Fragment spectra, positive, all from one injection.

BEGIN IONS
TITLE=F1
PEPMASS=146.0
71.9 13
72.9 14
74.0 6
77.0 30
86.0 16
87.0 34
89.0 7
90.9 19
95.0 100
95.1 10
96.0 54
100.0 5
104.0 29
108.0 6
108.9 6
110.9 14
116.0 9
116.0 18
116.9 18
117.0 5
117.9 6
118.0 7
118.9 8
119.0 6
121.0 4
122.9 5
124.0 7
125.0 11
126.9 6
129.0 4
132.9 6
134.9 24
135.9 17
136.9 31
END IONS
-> Reads as inorganic or metal-containing ion. A better scan would help confirm this. Retention 75 s.

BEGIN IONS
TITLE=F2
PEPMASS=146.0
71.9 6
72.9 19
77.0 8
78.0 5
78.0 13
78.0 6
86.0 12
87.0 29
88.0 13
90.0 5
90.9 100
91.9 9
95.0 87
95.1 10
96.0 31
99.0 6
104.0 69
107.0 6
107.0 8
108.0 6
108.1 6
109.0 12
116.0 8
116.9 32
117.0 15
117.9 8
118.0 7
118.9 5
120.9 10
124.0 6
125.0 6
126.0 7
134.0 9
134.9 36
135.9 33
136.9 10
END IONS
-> Reads as inorganic or metal-containing ion. A better scan would help confirm this. Retention 45 s.

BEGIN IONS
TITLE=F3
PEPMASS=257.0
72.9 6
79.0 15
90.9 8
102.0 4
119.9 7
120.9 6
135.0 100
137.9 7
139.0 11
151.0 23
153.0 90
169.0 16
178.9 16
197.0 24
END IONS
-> Reads as inorganic or metal-containing ion. Retention 52 s.

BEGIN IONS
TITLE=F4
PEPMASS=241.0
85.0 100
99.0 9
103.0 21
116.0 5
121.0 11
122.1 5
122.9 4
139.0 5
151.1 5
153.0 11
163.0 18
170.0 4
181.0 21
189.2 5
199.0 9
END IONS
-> Reads as inorganic or metal-containing ion. Retention 112 s.

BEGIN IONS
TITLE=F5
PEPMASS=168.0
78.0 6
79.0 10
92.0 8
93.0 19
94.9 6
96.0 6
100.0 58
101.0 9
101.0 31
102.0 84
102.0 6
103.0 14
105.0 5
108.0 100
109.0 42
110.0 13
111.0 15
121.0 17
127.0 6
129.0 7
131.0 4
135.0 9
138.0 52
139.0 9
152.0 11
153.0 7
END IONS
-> Probably not a sample metabolite as such: magnesium adduct ion, MgC5H8N2OS+. Retention 105 s.

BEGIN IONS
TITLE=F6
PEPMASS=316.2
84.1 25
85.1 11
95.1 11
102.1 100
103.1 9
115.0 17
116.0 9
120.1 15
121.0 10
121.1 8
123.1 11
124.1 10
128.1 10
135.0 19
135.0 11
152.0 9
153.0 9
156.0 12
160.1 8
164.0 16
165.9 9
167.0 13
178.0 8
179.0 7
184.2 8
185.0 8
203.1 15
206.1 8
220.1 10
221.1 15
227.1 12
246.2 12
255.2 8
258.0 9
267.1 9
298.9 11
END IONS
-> C16H30NO5+; most likely C16H29NO5 as [M+H]+. No structure assigned. A better scan would help confirm this. Retention 120 s.
Candidates for C16H29NO5 [M+H]+, with the chance of each: 9% COC(=O)CCC(=O)OCCN1C(C)(C)CC(O)CC1(C)C; 3% CC1(C)CC(OC(=O)CCCC(=O)O)CC(C)(C)N1CCO (in silico); 88% not listed

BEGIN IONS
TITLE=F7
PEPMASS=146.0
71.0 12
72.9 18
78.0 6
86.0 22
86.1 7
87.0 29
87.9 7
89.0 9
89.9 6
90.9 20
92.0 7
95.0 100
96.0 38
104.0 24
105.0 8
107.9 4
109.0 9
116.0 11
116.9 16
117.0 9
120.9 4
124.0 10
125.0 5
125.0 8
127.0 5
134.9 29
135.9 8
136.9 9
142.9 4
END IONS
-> Reads as inorganic or metal-containing ion. A better scan would help confirm this. Retention 122 s.

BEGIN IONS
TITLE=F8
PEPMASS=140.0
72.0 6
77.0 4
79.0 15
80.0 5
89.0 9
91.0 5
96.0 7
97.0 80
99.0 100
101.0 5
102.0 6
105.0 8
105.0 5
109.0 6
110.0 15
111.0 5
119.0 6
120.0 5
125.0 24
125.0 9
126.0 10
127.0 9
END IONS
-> Tentative composition C2H7NO4P+. A better scan would help confirm this. Retention 31 s.

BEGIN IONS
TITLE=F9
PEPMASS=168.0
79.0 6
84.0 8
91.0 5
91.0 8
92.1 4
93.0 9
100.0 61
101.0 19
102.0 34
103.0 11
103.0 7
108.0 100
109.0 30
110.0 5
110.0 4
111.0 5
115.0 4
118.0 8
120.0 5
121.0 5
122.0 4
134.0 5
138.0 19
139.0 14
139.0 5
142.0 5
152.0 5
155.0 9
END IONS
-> Probably not a sample metabolite as such: magnesium adduct ion, MgC5H8N2OS+. Retention 65 s.

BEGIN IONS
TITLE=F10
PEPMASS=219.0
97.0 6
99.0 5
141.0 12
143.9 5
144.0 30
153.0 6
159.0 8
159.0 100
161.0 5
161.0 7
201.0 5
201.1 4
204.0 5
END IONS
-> Reads as inorganic or metal-containing ion. A better scan would help confirm this. Retention 43 s.

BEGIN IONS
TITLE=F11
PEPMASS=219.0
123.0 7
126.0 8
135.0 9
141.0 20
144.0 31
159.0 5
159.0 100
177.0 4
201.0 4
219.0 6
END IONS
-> Reads as inorganic or metal-containing ion. A better scan would help confirm this. Retention 81 s.

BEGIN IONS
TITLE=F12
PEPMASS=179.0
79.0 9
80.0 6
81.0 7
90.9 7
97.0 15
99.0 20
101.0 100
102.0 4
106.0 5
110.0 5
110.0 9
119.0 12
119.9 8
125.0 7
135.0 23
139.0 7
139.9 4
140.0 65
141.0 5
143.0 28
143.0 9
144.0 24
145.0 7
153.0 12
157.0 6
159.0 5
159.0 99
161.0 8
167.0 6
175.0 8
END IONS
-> Tentative composition C4H12NaO2S2+. A better scan would help confirm this. Retention 70 s.

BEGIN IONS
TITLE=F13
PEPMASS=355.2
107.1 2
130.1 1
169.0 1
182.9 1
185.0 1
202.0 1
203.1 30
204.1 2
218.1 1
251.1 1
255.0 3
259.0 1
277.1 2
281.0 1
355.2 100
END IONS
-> C16H28NaO7+; most likely C16H28O7 as [M+Na]+. No structure assigned. Retention 136 s.

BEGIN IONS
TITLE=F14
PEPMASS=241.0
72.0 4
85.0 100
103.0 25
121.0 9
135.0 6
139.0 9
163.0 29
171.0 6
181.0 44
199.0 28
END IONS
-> Reads as inorganic or metal-containing ion. Retention 83 s.

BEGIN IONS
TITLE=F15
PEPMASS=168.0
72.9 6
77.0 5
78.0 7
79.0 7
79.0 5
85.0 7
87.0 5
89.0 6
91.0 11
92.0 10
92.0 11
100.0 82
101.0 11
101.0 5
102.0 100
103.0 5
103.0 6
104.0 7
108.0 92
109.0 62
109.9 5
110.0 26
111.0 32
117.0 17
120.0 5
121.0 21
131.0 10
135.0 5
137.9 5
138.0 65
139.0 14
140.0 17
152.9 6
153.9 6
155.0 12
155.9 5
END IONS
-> Probably not a sample metabolite as such: magnesium adduct ion, MgC5H8N2OS+. Retention 40 s.

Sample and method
Instrument: Maxis II HD Bruker q-TOF
Run type: standard
Project: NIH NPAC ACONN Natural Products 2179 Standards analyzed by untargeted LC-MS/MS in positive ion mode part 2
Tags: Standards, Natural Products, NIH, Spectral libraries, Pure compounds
